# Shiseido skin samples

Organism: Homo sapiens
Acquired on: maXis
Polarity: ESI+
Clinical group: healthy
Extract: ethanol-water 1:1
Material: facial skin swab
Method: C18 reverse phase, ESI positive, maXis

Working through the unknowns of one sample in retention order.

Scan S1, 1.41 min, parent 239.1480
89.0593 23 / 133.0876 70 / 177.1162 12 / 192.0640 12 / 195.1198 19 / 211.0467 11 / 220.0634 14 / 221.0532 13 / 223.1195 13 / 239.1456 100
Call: Formula candidates: C10H23O6+ (score 0.11, explains 34%). By mass alone: 89.0593 C4H9O2+. Commonly read as 89.0593 (polyethylene glycol unit), though other structures fit.

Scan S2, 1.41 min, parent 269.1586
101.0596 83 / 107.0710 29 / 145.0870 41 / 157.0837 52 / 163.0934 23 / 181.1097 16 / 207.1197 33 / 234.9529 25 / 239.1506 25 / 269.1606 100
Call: Tentative composition C11H25O7+. This scan alone may not settle the call.

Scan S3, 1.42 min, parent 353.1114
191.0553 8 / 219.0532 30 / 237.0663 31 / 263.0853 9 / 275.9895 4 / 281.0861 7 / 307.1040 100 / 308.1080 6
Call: Tentative composition C19H17N2O5+. This scan alone may not settle the call.

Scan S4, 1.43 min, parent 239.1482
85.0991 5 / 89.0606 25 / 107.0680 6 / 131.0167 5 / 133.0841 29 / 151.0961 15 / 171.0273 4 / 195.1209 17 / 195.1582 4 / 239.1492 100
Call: Ion formula C10H23O6+; adduct and structure open. This scan alone may not settle the call. Estimated probability 0.98.

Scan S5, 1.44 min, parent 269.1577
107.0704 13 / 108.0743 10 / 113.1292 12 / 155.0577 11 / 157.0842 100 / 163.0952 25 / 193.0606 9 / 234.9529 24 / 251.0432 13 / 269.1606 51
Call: Likely formula C11H24O7 ([M+H]+, ion C11H25O7+). This scan alone may not settle the call. Estimated probability 0.82.
Ranked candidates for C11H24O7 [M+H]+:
- 1,3-bis[2-(2-hydroxyethoxy)ethoxy]propan-2-ol, OCCOCCOCC(O)COCCOCCO 12%
- OCCOCCOCCOCC(O)COCCO (in silico) 7%
- OCCOCCOCCOCCOCC(O)CO 6%
- 2-[2-[1,3-bis(2-hydroxyethoxy)propan-2-yloxy]ethoxy]ethanol, OCCOCCOC(COCCO)COCCO 3%
- none of these 72%

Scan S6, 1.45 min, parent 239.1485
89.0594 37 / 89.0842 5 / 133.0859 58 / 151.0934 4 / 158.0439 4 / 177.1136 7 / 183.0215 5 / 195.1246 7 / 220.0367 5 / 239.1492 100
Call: Main product ions: 195.1246 C8H19O5+, 177.1136 C8H17O4+, 133.0859 C6H13O3+, 89.0594 C4H9O2+. [M+H]+ of C10H22O6, probably pentaethylene glycol, OCCOCCOCCOCCOCCO. Estimated probability 0.86.
Ranked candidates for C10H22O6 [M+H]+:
- pentaethylene glycol, OCCOCCOCCOCCOCCO 86%
- none of these 14%

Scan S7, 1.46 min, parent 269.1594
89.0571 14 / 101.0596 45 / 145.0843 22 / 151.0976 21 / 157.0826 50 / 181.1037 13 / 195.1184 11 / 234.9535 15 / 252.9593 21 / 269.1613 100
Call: Ion formula C11H25O7+; adduct and structure open. This scan alone may not settle the call.

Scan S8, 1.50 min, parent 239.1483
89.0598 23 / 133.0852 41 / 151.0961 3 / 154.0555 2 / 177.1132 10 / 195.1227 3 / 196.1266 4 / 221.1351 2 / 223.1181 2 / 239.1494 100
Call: Peaks explained: 133.0852 C6H13O3+, 89.0598 C4H9O2+. [M+H]+ of C10H22O6, probably pentaethylene glycol, OCCOCCOCCOCCOCCO. Estimated probability 0.86.
Ranked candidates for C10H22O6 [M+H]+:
- pentaethylene glycol, OCCOCCOCCOCCOCCO 86%
- none of these 14%

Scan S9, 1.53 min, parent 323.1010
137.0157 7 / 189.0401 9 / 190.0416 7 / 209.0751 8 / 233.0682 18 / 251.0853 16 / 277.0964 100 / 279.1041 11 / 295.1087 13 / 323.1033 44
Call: Tentative composition C18H15N2O4+. This scan alone may not settle the call. Estimated probability 0.73.
Ranked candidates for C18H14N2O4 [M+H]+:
- CC(C(=O)O)N1C(=O)c2ccccc2N2C(=O)c3ccccc3C21 (in silico) 12%
- none of these 88%

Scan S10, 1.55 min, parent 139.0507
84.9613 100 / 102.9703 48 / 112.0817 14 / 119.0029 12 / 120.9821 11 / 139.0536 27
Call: Tentative composition C6H7N2O2+. Much of the strong signal is not assigned to this ion.

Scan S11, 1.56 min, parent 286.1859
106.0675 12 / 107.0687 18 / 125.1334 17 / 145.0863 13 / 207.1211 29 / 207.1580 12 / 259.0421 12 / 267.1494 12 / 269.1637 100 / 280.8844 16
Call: Ion formula C11H28NO7+; adduct and structure open. This scan alone may not settle the call. Much of the strong signal is not assigned to this ion.

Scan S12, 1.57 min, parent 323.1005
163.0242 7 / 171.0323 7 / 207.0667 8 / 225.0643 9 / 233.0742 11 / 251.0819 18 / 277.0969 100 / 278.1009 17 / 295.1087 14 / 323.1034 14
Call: Tentative composition C18H15N2O4+. This scan alone may not settle the call. Estimated probability 0.73.
Ranked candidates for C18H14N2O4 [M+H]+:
- CC(C(=O)O)N1C(=O)c2ccccc2N2C(=O)c3ccccc3C21 (in silico) 12%
- none of these 88%

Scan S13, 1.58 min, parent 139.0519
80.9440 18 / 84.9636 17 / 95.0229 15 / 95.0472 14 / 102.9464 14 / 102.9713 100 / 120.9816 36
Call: Likely inorganic or metal-containing ion. Estimated probability 0.80.

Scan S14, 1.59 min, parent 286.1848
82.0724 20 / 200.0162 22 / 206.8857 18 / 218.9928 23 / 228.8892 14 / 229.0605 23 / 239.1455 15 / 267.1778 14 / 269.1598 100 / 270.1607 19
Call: Tentative composition C11H28NO7+. This scan alone may not settle the call. Much of the strong signal is not assigned to this ion.

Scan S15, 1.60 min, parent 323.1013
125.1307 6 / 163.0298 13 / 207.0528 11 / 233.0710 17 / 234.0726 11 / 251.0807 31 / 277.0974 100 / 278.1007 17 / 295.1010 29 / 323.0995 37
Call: Tentative composition C18H15N2O4+. This scan alone may not settle the call. Estimated probability 0.73.
Ranked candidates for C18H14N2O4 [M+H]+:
- CC(C(=O)O)N1C(=O)c2ccccc2N2C(=O)c3ccccc3C21 (in silico) 12%
- none of these 88%

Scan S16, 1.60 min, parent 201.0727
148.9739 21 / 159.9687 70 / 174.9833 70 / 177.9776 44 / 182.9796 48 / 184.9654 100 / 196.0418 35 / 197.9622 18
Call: Likely inorganic or metal-containing ion. This scan alone may not settle the call. Estimated probability 0.66.

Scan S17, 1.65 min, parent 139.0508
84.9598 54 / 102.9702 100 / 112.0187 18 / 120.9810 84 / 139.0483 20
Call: Likely inorganic or metal-containing ion. Estimated probability 0.80.

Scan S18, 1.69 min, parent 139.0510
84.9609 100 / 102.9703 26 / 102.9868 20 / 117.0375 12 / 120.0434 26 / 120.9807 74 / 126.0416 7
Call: Likely inorganic or metal-containing ion. Estimated probability 0.80.

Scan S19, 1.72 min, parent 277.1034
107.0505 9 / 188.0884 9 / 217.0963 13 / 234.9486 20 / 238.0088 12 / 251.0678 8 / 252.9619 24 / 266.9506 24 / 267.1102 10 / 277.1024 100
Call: Tentative composition C10H22KO6+. This ion alone may not settle the call.

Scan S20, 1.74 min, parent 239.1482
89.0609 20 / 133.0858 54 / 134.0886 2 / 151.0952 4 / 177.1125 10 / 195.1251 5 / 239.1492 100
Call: Peaks explained: 133.0858 C6H13O3+, 89.0609 C4H9O2+. [M+H]+ of C10H22O6, probably pentaethylene glycol, OCCOCCOCCOCCOCCO. Likely class: Organooxygen compounds. Estimated probability 0.87.
Ranked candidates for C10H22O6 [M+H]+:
- pentaethylene glycol, OCCOCCOCCOCCOCCO 87%
- none of these 13%

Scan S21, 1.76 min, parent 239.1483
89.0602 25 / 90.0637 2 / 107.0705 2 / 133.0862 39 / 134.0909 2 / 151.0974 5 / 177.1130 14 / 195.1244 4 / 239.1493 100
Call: Peaks explained: 133.0862 C6H13O3+, 89.0602 C4H9O2+. [M+H]+ of C10H22O6, probably pentaethylene glycol, OCCOCCOCCOCCOCCO. Estimated probability 0.88.
Ranked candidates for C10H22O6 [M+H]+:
- pentaethylene glycol, OCCOCCOCCOCCOCCO 88%
- none of these 12%

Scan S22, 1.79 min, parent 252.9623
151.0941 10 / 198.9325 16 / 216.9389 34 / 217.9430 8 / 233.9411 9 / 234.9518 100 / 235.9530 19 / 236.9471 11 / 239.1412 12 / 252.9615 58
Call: Likely inorganic or metal-containing ion. Estimated probability 0.80.

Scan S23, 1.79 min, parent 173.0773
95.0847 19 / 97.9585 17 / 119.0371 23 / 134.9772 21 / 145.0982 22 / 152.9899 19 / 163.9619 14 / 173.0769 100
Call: Tentative composition C6H14NaO4+. This ion alone may not settle the call.

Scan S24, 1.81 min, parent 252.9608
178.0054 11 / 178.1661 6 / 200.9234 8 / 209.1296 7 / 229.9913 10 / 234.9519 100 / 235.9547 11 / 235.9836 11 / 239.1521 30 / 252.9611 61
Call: Likely inorganic or metal-containing ion. This scan alone may not settle the call. Estimated probability 0.63.

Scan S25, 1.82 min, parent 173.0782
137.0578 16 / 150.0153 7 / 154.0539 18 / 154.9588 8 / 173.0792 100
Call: Tentative composition C6H14NaO4+. This ion alone may not settle the call.

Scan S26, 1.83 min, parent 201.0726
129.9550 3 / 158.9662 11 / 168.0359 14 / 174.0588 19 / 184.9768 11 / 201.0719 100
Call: Likely inorganic or metal-containing ion. This scan alone may not settle the call. Estimated probability 0.72.

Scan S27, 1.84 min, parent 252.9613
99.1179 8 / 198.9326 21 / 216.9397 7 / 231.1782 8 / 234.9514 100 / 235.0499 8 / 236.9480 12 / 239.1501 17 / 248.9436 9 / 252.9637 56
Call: Likely inorganic or metal-containing ion. This scan alone may not settle the call. Estimated probability 0.58.

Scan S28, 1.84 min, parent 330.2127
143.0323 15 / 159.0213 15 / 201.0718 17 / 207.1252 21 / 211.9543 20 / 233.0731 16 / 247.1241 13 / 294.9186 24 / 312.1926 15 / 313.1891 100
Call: Tentative composition C13H32NO8+. This ion alone may not settle the call. Much of the strong signal is not assigned to this ion.

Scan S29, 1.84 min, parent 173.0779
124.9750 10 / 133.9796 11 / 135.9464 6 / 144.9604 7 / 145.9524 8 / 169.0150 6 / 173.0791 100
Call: Tentative composition C6H14NaO4+. This ion alone may not settle the call.

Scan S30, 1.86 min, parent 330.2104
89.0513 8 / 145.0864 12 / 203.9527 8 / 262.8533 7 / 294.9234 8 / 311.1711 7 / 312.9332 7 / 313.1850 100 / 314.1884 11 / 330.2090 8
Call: Tentative composition C13H32NO8+. This ion alone may not settle the call. Estimated probability 0.51.

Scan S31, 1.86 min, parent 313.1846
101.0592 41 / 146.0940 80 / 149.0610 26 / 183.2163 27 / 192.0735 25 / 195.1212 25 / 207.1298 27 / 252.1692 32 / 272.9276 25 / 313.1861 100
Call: Ion formula C13H29O8+; adduct and structure open. This scan alone may not settle the call.

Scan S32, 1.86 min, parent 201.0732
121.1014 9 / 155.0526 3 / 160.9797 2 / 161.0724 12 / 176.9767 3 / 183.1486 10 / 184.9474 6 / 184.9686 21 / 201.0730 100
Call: Likely inorganic or metal-containing ion. This scan alone may not settle the call. Estimated probability 0.78.

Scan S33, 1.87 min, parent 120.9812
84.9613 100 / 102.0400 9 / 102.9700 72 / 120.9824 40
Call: Likely inorganic or metal-containing ion. This scan alone may not settle the call. Estimated probability 0.77.

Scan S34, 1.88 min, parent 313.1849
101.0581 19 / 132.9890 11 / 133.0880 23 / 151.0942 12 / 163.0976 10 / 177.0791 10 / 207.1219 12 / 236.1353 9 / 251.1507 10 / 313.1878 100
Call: Ion formula C13H29O8+; adduct and structure open. This scan alone may not settle the call.
